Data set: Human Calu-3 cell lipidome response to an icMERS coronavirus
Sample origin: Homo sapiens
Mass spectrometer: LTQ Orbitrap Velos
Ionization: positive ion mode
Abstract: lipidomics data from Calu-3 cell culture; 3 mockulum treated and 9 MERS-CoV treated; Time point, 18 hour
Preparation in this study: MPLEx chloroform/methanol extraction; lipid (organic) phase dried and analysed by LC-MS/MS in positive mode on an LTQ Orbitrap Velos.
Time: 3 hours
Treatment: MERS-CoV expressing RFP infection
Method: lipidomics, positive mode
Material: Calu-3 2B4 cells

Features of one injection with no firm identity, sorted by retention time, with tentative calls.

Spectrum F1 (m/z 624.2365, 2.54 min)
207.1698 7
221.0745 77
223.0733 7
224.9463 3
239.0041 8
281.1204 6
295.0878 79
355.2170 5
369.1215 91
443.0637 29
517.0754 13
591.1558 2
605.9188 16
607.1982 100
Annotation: Likely siloxane background ion. A better scan would help confirm this. (p = 0.93)

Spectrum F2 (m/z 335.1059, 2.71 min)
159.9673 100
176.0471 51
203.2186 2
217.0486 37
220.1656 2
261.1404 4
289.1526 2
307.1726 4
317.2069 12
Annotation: Ion formula probably C16H19N2O4S+. A better scan would help confirm this.

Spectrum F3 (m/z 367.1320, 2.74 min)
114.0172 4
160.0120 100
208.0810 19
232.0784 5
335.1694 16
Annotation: [M+H]+ of C17H22N2O5S; best candidate, uncertain: COC(=O)C(NC(=O)Cc1ccccc1)C1NC(C(=O)O)C(C)(C)S1. A better scan would help confirm this. (p = 0.67).
Structure candidates for C17H22N2O5S [M+H]+, most likely first: 0.67 COC(=O)C(NC(=O)Cc1ccccc1)C1NC(C(=O)O)C(C)(C)S1; 0.33 none of these
Peak assignments: 232.0784 = C13H14NOS+; 160.0120 = C4H4N2O5+•

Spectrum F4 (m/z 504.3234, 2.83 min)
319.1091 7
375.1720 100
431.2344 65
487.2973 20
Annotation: Ion formula probably C29H47NO4P+. (p = 0.59).
Structure candidates for C29H43O4P [M+NH4]+, most likely first: 0.47 CC(C)(C)c1cc2c(c(C(C)(C)C)c1)OP(=O)(O)Oc1c(cc(C(C)(C)C)cc1C(C)(C)C)C2; 0.53 none of these
Peak assignments: 487.2973 = C29H44O4P+; 431.2344 = C25H36O4P+; 375.1720 = C21H28O4P+; 319.1091 = C17H20O4P+

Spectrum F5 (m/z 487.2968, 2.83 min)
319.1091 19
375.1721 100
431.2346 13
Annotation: [M+H]+ of C29H43O4P; best candidate, uncertain: CC(C)(C)c1cc2c(c(C(C)(C)C)c1)OP(=O)(O)Oc1c(cc(C(C)(C)C)cc1C(C)(C)C)C2. Likely class: Organic phosphoric acids and derivatives. (p = 0.54).
Structure candidates for C29H43O4P [M+H]+, most likely first: 0.54 CC(C)(C)c1cc2c(c(C(C)(C)C)c1)OP(=O)(O)Oc1c(cc(C(C)(C)C)cc1C(C)(C)C)C2; 0.04 CC(C)(C)c1ccc2c(C(C)(C)C)c1Cc1c(C(C)(C)C)ccc(c1C(C)(C)C)OP(=O)(O)O2; 0.04 COP1(=O)Oc2c(cc(C(C)(C)C)cc2C(C)(C)C)-c2cc(C(C)(C)C)cc(C(C)(C)C)c2O1; 0.04 CC(C)(C)c1cc2c(c(C(C)(C)C)c1)Cc1c(cc(C(C)(C)C)cc1C(C)(C)C)OP(=O)(O)O2; 0.34 none of these
Peak assignments: 431.2346 = C25H36O4P+; 375.1721 = C21H28O4P+; 319.1091 = C17H20O4P+

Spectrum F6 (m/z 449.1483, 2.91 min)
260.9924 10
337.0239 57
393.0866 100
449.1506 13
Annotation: Ion formula probably C19H31O8P2+. A better scan would help confirm this. (p = 0.71).
Structure candidates for C19H30O8P2 [M+H]+, most likely first: 0.32 CC(C)(C)c1ccc(OP2(=O)OCC3(COP(=O)(O)OC3)CO2)c(C(C)(C)C)c1; 0.68 none of these
Peak assignments: 449.1506 = C19H31O8P2+ (precursor); 393.0866 = C15H23O8P2+; 337.0239 = C11H15O8P2+; 260.9924 = C5H11O8P2+

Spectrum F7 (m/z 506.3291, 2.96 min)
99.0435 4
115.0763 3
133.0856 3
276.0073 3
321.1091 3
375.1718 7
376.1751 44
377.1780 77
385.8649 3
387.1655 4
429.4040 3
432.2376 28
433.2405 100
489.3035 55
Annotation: Ranked ion formulas (unconfirmed): C29H48NO4S+ (score 0.64, explains 49%); C23H49NNaO9+ (score 0.09, explains 47%). If C29H48NO4S+: main product ions: 489.3035 C29H45O4S+, 433.2405 C25H37O4S+, 377.1780 C21H29O4S+, 99.0435 C5H7O2+. Losses from the precursor: NH3 to 489.3035.

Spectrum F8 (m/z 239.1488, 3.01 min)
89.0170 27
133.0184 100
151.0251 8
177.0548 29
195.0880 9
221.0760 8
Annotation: Composition C10H23O6+; not identified further. A better scan would help confirm this. Much of the strong signal is not assigned to this ion.

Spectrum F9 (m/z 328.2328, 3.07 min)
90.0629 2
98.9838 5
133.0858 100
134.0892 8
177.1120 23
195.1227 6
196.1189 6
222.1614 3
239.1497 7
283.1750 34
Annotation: C14H34NO7+; most likely C14H30O7 as [M+NH4]+. No structure assigned. Likely class: Organooxygen compounds. (p = 0.81).
Structure candidates for C14H30O7 [M+NH4]+, most likely first: 0.47 CCOCCOCCOCCOCCOCCOCCO; 0.53 none of these
Peak assignments: 283.1750 = C12H27O7+; 239.1497 = C10H23O6+; 196.1189 = C7H18NO5+; 195.1227 = C8H19O5+; 177.1120 = C8H17O4+; 133.0858 = C6H13O3+

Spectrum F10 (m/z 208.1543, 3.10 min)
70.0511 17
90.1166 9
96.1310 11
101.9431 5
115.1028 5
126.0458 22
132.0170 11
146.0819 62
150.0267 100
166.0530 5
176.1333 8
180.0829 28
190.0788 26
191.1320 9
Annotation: Ion formula probably C9H22NO4+. A better scan would help confirm this. Much of the strong signal is not assigned to this ion.

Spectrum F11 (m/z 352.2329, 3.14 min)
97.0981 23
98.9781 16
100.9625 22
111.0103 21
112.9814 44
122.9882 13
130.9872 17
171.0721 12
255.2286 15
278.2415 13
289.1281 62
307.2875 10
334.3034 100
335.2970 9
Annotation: Composition C16H34NO7+; not identified further. A better scan would help confirm this. Much of the strong signal is not assigned to this ion.

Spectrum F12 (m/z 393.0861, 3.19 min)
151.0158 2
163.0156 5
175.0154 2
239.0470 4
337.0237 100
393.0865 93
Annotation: Ranked ion formulas (unconfirmed): C15H23O8P2+ (score 0.49, explains 100%); C20H19NaO5P+ (score 0.14, explains 100%). Losses from the precursor: C4H8 to 337.0237.

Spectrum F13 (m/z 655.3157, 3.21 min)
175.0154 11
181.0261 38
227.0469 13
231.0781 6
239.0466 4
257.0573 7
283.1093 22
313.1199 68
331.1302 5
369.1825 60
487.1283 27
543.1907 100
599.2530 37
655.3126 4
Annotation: Ranked ion formulas (unconfirmed): C40H44N2NaO5+ (score 0.23, explains 98%). Losses from the precursor: C4H8 to 599.2530.

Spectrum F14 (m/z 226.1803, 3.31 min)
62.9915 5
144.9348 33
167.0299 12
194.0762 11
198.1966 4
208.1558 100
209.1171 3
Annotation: Ion formula probably C13H24NO2+. A better scan would help confirm this. Much of the strong signal is not assigned to this ion.

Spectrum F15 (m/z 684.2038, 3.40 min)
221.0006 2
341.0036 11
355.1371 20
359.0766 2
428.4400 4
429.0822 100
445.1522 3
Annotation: Likely siloxane background ion. A better scan would help confirm this. (p = 0.93)

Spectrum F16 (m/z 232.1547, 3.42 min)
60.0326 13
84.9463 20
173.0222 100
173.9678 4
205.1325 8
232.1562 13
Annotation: Ion formula probably C11H22NO4+. A better scan would help confirm this. Much of the strong signal is not assigned to this ion.

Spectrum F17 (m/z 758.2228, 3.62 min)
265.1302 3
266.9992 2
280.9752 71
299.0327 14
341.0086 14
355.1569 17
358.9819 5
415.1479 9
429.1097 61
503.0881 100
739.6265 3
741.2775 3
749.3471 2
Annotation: Likely siloxane background ion. A better scan would help confirm this. (p = 0.93)

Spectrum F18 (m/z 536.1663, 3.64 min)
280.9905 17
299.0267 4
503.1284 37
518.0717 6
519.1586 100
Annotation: Likely siloxane background ion. A better scan would help confirm this. (p = 0.93)

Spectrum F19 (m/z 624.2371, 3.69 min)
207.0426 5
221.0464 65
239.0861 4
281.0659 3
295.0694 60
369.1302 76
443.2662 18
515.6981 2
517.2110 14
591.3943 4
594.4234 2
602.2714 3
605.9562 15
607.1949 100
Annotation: Likely siloxane background ion. A better scan would help confirm this. (p = 0.93)

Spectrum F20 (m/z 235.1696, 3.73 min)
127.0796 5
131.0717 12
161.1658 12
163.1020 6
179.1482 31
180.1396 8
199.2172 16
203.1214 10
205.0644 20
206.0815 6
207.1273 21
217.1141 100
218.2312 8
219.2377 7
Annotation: Ion formula probably C15H23O2+. A better scan would help confirm this. Much of the strong signal is not assigned to this ion.

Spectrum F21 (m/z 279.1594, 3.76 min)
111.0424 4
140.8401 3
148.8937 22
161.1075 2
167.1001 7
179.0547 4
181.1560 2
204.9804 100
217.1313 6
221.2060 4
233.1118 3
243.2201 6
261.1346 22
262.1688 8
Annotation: Ion formula probably C16H23O4+. A better scan would help confirm this. Much of the strong signal is not assigned to this ion.

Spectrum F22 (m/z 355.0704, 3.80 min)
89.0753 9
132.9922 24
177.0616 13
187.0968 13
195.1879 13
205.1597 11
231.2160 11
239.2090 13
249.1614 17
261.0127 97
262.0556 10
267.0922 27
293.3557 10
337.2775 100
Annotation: Likely siloxane background ion. A better scan would help confirm this. (p = 0.93)

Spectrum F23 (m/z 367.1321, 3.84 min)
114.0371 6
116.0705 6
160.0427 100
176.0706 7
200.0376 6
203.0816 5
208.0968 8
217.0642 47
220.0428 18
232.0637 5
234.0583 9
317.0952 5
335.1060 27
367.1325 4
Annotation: Likely COC(=O)C(NC(=O)Cc1ccccc1)C1NC(C(=O)O)C(C)(C)S1 (C17H22N2O5S, [M+H]+). Likely class: Carboxylic acids and derivatives. (p = 0.72).
Structure candidates for C17H22N2O5S [M+H]+, most likely first: 0.72 COC(=O)C(NC(=O)Cc1ccccc1)C1NC(C(=O)O)C(C)(C)S1; 0.28 none of these
Peak assignments: 367.1325 = C17H23N2O5S+ (precursor); 335.1060 = C16H19N2O4S+; 317.0952 = C16H17N2O3S+; 234.0583 = C12H12NO2S+; 232.0637 = C9H14NO4S+ (*C(C(=O)OC)C1NC(C(=O)O)C(C)(C)S1); 220.0428 = C11H10NO2S+; 208.0968 = C11H14NO3+ (*C(NC(=O)Cc1ccccc1)C(=O)OC); 203.0816 = C11H11N2O2+; 200.0376 = C8H10NO3S+; 176.0706 = C10H10NO2+; 160.0427 = C6H10NO2S+ (*C1NC(C(=O)O)C(C)(C)S1); 116.0705 = C5H10NO2+; 114.0371 = C5H8NS+

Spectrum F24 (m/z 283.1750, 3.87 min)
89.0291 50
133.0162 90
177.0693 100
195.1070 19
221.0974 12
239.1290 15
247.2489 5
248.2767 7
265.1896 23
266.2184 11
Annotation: Composition C12H27O7+; not identified further. A better scan would help confirm this. Much of the strong signal is not assigned to this ion.

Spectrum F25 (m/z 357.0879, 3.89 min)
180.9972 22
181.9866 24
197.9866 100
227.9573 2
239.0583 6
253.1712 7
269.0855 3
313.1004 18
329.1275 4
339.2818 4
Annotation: [M+Na]+ of C16H18N2O4S; probably Penicillin G, CC1(C)SC2C(NC(=O)Cc3ccccc3)C(=O)N2C1C(=O)O or a near isomer. A better scan would help confirm this. (p = 0.83).
Structure candidates for C16H18N2O4S [M+Na]+, most likely first: 0.83 Penicillin G, CC1(C)SC2C(NC(=O)Cc3ccccc3)C(=O)N2C1C(=O)O; 0.17 none of these

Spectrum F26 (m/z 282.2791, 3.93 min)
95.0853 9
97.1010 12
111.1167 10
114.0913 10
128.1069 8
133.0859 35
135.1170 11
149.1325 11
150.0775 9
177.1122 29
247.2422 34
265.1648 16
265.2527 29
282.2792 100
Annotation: Composition C18H36NO+; not identified further. (p = 0.99).
Peak assignments: 282.2792 = C18H36NO+ (precursor); 265.2527 = C18H33O+; 247.2422 = C18H31+; 149.1325 = C11H17+; 135.1170 = C10H15+; 128.1069 = C7H14NO+; 114.0913 = C6H12NO+; 111.1167 = C8H15+; 97.1010 = C7H13+; 95.0853 = C7H11+

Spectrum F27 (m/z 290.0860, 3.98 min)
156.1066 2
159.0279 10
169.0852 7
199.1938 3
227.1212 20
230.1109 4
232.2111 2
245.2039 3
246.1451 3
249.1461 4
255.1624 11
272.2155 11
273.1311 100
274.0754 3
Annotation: Ion formula probably C10H13N5NaO4+. This ion alone may not settle the call. Much of the strong signal is not assigned to this ion.

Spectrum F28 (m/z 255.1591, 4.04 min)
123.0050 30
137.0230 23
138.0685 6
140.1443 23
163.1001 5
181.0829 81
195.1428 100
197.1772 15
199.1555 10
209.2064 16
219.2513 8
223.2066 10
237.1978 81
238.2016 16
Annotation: Composition C14H23O4+; not identified further. A better scan would help confirm this. Much of the strong signal is not assigned to this ion.

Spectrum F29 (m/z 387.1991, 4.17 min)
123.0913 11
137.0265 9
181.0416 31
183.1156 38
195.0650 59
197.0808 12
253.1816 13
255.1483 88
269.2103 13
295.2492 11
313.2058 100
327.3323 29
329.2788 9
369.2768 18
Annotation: Ion formula probably C17H32NaO8+. A better scan would help confirm this. Much of the strong signal is not assigned to this ion.
